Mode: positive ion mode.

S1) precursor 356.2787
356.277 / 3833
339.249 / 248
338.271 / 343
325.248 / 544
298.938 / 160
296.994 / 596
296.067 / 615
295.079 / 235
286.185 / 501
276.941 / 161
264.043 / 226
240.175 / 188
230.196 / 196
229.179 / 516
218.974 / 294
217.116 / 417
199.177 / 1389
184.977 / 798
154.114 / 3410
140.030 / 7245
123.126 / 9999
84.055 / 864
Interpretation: The ion is C20H38NO4+. A better scan would help confirm this. Some main peaks are unassigned, so the spectrum may be mixed. It comes off at 4.1 min.

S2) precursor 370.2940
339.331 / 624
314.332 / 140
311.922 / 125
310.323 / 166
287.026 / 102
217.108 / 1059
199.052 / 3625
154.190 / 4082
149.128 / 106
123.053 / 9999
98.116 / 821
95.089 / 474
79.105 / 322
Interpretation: Tentative composition C21H40NO4+. A better scan would help confirm this. Estimated probability 0.72. It comes off at 4.9 min.

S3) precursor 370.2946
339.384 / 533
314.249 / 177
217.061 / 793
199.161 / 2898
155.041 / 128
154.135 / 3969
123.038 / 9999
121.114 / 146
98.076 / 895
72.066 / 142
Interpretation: Tentative composition C21H40NO4+. A better scan would help confirm this. Some main peaks are unassigned, so the spectrum may be mixed. It comes off at 1.2 min.

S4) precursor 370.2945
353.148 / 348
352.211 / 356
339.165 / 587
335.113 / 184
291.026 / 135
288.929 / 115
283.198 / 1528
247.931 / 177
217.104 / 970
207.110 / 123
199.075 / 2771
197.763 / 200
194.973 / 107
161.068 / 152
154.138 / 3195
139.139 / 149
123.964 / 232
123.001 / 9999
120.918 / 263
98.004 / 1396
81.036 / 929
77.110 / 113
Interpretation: Tentative composition C21H40NO4+. A better scan would help confirm this. Some main peaks are unassigned, so the spectrum may be mixed. It comes off at 2.7 min.

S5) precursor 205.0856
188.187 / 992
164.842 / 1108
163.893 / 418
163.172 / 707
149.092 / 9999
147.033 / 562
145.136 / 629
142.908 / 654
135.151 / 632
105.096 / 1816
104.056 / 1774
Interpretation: The ion is C12H13O3+. A better scan would help confirm this. Some main peaks are unassigned, so the spectrum may be mixed. It comes off at 2.0 min.

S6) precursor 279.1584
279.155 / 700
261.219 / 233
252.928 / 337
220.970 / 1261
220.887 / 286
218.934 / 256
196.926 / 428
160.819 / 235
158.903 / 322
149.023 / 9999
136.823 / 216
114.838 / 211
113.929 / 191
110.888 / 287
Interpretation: Likely formula C16H22O4 ([M+H]+, ion C16H23O4+). Likely class: Benzene and substituted derivatives. Estimated probability 0.94. It comes off at 3.4 min.
Fragment ions: m/z 149.023 C8H5O3+
Candidates for C16H22O4 [M+H]+, with the chance of each: 30% Dibutyl phthalate, CCCCOC(=O)c1ccccc1C(=O)OCCCC; 11% Diisobutyl phthalate, CC(C)COC(=O)c1ccccc1C(=O)OCC(C)C; 8% MEHP, CCCCC(CC)COC(=O)c1ccccc1C(=O)O; 5% Octyl hydrogen phthalate, CCCCCCCCOC(=O)c1ccccc1C(=O)O; 46% something else

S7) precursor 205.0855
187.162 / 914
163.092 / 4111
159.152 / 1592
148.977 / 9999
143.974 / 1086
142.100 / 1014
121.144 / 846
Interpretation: Tentative composition C12H13O3+. A better scan would help confirm this. Some main peaks are unassigned, so the spectrum may be mixed. It comes off at 4.2 min.

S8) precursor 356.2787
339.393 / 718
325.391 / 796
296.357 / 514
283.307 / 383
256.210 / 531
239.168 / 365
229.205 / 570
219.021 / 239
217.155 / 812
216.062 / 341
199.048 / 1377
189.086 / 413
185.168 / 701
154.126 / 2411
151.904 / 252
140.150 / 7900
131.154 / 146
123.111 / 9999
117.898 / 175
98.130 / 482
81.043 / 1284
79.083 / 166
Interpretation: Tentative composition C20H38NO4+. A better scan would help confirm this. Some main peaks are unassigned, so the spectrum may be mixed. It comes off at 3.5 min.

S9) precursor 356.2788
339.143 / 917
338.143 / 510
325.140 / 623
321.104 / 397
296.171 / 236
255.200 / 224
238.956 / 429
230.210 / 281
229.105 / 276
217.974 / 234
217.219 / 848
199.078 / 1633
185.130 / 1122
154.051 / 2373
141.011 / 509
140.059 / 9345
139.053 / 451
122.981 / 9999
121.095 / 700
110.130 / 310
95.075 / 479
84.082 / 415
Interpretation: Tentative composition C20H38NO4+. Some main peaks are unassigned, so the spectrum may be mixed. It comes off at 5.0 min.

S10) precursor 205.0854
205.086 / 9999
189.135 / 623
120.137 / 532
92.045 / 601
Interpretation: Tentative composition C12H13O3+. A better scan would help confirm this. It comes off at 4.9 min.

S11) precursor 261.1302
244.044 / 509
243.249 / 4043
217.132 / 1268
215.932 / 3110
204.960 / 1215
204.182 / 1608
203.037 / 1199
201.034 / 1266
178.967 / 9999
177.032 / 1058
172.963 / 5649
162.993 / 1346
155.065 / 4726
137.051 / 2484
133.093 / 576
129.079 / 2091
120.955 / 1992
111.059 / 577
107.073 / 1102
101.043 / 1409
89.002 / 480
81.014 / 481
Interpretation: The ion is C10H22NaO6+. This ion alone may not settle the call. Some main peaks are unassigned, so the spectrum may be mixed. It comes off at 2.6 min.

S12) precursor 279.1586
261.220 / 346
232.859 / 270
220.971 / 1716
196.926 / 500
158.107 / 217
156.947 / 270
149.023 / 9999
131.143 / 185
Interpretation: Likely formula C16H22O4 ([M+H]+, ion C16H23O4+). Likely class: Benzene and substituted derivatives. Estimated probability 0.96. It comes off at 2.9 min.
Fragment ions: m/z 149.023 C8H5O3+
Candidates for C16H22O4 [M+H]+, with the chance of each: 30% Dibutyl phthalate, CCCCOC(=O)c1ccccc1C(=O)OCCCC; 11% Diisobutyl phthalate, CC(C)COC(=O)c1ccccc1C(=O)OCC(C)C; 8% MEHP, CCCCC(CC)COC(=O)c1ccccc1C(=O)O; 5% Octyl hydrogen phthalate, CCCCCCCCOC(=O)c1ccccc1C(=O)O; 46% something else

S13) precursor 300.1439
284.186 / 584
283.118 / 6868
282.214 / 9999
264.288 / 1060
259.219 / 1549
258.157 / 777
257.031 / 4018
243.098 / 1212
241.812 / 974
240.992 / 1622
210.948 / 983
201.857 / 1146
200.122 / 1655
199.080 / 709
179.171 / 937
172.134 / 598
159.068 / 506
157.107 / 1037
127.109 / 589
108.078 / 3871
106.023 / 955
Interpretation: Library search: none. No formula scored well. Mass differences fit NH3 to 283.118. Low-mass fragments fit 172.134 C9H18NO2+. It comes off at 4.5 min.

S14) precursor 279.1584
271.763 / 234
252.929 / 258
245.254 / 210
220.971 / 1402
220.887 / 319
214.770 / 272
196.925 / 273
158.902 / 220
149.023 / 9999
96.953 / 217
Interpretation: Likely formula C16H22O4 ([M+H]+, ion C16H23O4+). Likely class: Benzene and substituted derivatives. Estimated probability 0.95. It comes off at 1.7 min.
Fragment ions: m/z 149.023 C8H5O3+
Candidates for C16H22O4 [M+H]+, with the chance of each: 30% Dibutyl phthalate, CCCCOC(=O)c1ccccc1C(=O)OCCCC; 11% Diisobutyl phthalate, CC(C)COC(=O)c1ccccc1C(=O)OCC(C)C; 8% MEHP, CCCCC(CC)COC(=O)c1ccccc1C(=O)O; 5% Octyl hydrogen phthalate, CCCCCCCCOC(=O)c1ccccc1C(=O)O; 46% something else

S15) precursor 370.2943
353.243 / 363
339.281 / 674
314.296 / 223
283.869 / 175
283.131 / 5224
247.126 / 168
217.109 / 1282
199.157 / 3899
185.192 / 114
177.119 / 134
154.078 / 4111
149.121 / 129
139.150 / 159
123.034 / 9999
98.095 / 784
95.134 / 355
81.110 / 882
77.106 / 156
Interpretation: Tentative composition C21H40NO4+. A better scan would help confirm this. Some main peaks are unassigned, so the spectrum may be mixed. It comes off at 2.4 min.

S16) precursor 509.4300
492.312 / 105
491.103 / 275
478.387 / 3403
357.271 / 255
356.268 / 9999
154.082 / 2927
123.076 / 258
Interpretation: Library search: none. Ranked ion formulas (unconfirmed): C30H57N2O4+, score 0.38. Mass differences fit CH5N to 478.387. It comes off at 1.3 min.

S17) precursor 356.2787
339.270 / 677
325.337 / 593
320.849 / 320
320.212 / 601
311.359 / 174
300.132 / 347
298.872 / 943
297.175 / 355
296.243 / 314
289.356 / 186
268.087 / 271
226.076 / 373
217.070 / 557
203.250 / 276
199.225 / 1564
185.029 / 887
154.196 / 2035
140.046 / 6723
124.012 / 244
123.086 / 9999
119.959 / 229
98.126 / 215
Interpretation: Tentative composition C20H38NO4+. A better scan would help confirm this. Some main peaks are unassigned, so the spectrum may be mixed. It comes off at 4.7 min.

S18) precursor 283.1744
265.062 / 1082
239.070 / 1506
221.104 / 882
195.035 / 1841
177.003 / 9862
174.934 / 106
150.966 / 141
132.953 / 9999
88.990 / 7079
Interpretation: The ion is C12H27O7+. A better scan would help confirm this. Some main peaks are unassigned, so the spectrum may be mixed. It comes off at 2.5 min.

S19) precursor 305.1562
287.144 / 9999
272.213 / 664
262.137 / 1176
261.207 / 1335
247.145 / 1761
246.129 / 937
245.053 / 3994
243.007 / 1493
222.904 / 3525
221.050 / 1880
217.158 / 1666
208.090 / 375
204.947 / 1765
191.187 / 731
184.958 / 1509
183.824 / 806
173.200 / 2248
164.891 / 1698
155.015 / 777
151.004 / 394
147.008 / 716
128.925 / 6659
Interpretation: Tentative composition C12H26NaO7+. This ion alone may not settle the call. Some main peaks are unassigned, so the spectrum may be mixed. It comes off at 2.6 min.

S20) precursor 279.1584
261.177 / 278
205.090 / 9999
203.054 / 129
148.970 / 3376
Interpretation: Tentative composition C16H23O4+. Some main peaks are unassigned, so the spectrum may be mixed. It comes off at 4.6 min.

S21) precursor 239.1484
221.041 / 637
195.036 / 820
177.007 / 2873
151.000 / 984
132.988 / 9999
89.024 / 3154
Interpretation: The ion is C10H23O6+. A better scan would help confirm this. Some main peaks are unassigned, so the spectrum may be mixed. It comes off at 2.4 min.

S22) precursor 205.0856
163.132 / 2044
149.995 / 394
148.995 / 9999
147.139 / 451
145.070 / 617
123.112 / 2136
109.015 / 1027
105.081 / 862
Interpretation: Tentative composition C12H13O3+. A better scan would help confirm this. Some main peaks are unassigned, so the spectrum may be mixed. It comes off at 3.4 min.

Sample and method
Mass spectrometer: LTQ Velos ETD
Run type: blank
Method: LC-MS/MS lipidomics positive mode
Study: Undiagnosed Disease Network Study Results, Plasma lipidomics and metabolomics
